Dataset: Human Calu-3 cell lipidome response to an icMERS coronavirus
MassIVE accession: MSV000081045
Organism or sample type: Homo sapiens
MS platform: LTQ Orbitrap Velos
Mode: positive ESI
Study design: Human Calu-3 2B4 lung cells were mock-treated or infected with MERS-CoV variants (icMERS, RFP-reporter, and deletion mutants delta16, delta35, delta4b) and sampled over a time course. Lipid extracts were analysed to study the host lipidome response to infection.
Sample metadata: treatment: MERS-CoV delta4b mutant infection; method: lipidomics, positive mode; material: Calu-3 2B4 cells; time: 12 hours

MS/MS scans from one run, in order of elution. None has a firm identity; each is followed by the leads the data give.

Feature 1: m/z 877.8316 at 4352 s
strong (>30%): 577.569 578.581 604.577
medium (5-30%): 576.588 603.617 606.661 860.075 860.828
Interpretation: Ion formula probably C55H109N2O5+. This ion alone may not settle the call.
Fragment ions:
603.617: C40H79N2O+
577.569: C37H73N2O2+

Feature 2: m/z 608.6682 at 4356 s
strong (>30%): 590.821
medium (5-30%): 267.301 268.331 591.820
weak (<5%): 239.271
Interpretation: Ion formula probably C41H86NO+.

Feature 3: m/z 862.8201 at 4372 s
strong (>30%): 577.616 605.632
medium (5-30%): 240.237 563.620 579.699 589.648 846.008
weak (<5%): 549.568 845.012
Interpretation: Ion formula probably C55H108NO5+. This scan alone may not settle the call.

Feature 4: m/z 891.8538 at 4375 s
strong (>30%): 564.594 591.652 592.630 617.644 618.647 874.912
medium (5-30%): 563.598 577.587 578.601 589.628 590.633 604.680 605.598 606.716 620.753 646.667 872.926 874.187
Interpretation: Ion formula probably C57H112NO5+. What was isolated is the M+1 isotope of that ion.

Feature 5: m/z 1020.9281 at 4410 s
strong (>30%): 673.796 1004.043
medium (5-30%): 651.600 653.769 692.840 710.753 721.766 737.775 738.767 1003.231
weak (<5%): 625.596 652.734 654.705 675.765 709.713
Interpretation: Ion formula probably C67H122NO5+. This scan alone may not settle the call.

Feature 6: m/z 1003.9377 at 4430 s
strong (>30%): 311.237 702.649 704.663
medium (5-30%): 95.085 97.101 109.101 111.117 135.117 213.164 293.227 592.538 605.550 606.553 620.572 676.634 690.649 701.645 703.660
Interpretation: Ion formula probably C64H124NO6+.

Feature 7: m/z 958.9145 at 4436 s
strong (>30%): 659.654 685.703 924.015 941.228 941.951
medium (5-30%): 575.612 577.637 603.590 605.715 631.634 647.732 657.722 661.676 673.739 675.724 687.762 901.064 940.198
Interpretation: Ion formula probably C62H120NO5+. This scan alone may not settle the call.

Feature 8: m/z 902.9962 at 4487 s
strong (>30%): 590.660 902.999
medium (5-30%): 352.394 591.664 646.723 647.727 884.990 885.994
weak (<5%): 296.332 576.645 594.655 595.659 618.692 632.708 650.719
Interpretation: Ion formula probably C62H128NO+.
Fragment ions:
902.999: C62H128NO+ (precursor)
884.990: C62H126N+
650.719: C44H92NO+
646.723: C45H92N+
618.692: C43H88N+
594.655: C40H84NO+
590.660: C41H84N+
576.645: C40H82N+
352.394: C24H50N+
296.332: C20H42N+
Structure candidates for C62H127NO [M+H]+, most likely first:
CCCCCCCCCCCCCCCCCCCCCC[N+]([O-])(CCCCCCCCCCCCCCCCCC)CCCCCCCCCCCCCCCCCCCCCC (in silico): 0.17
something else: 0.83

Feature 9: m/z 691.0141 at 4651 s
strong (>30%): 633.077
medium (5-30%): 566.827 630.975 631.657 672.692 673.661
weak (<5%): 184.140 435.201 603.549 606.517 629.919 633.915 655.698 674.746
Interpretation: Reads as inorganic or metal-containing ion.

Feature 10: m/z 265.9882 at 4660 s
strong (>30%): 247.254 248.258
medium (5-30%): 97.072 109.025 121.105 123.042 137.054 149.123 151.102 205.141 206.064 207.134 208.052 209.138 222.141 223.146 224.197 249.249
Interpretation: Reads as inorganic or metal-containing ion. This scan alone may not settle the call.

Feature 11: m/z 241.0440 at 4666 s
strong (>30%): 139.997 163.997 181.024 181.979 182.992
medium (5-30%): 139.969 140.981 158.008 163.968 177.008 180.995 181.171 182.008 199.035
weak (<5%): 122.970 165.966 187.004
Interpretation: Neutral losses: C2H2O to 199.035, C2H4O2 to 181.024.

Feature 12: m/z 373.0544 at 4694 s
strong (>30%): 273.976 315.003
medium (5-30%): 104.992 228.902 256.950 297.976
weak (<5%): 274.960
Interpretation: Reads as inorganic or metal-containing ion.

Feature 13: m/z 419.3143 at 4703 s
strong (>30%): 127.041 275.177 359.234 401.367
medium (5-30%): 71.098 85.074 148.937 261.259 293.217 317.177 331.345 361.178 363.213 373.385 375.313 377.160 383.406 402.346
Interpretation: Ion formula probably C26H43O4+. Much of the strong signal is not assigned to this ion.

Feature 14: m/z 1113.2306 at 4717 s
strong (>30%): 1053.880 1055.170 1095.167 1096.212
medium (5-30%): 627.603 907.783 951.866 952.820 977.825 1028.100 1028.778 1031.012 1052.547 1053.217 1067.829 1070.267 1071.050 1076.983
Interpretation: Neutral losses: NH3 to 1096.212, C2H4O2 to 1053.217.

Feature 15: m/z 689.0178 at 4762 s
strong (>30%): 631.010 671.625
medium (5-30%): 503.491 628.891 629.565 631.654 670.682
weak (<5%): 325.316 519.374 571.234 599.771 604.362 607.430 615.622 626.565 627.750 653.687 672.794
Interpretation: Reads as inorganic or metal-containing ion. This scan alone may not settle the call.

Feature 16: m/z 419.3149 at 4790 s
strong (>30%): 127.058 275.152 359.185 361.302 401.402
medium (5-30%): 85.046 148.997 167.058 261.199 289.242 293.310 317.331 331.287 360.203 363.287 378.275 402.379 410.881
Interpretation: Ion formula probably C26H43O4+. This scan alone may not settle the call. Much of the strong signal is not assigned to this ion.

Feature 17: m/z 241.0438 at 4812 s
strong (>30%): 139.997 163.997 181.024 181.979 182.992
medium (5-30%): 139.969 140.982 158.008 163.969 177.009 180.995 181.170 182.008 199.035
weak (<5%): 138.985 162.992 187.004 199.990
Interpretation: Neutral losses: C2H2O to 199.035, C2H4O2 to 181.024.

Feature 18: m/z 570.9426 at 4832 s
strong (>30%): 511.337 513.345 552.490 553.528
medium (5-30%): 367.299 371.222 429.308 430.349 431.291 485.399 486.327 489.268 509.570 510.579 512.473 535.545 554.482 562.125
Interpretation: Reads as inorganic or metal-containing ion. This scan alone may not settle the call.

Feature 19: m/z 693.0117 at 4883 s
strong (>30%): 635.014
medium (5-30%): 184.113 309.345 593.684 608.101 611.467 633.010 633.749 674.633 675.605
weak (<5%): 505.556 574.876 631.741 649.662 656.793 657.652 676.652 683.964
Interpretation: Reads as inorganic or metal-containing ion. This scan alone may not settle the call.

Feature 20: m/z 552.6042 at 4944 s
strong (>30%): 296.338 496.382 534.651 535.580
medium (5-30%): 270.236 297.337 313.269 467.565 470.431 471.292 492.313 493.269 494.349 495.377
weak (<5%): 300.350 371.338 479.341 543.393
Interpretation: Ion formula probably C37H78NO+. This scan alone may not settle the call.

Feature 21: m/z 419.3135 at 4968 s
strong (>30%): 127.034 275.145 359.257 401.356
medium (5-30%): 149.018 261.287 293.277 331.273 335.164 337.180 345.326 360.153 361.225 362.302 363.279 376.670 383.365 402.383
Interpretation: Ion formula probably C26H43O4+. This scan alone may not settle the call. Much of the strong signal is not assigned to this ion.

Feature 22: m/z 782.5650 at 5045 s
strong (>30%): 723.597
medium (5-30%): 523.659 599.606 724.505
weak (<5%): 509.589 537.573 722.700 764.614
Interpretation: Composition C42H82NNaO8P+; not identified further. This scan alone may not settle the call.

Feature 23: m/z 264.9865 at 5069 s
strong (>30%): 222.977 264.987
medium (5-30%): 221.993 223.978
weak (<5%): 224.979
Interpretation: Tentative formulas, best first: C4H11O9P2+ 0.13. Neutral losses: C2H2O to 222.977.

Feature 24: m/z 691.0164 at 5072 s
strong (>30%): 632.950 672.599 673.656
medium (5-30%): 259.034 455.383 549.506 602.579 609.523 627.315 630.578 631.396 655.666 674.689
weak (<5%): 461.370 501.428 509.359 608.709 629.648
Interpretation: Reads as inorganic or metal-containing ion.

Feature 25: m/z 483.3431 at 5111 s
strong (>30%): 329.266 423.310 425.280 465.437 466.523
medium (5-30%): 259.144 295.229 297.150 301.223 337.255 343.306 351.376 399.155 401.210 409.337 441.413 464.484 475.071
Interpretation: Ion formula probably C29H48NaO4+. This ion alone may not settle the call.
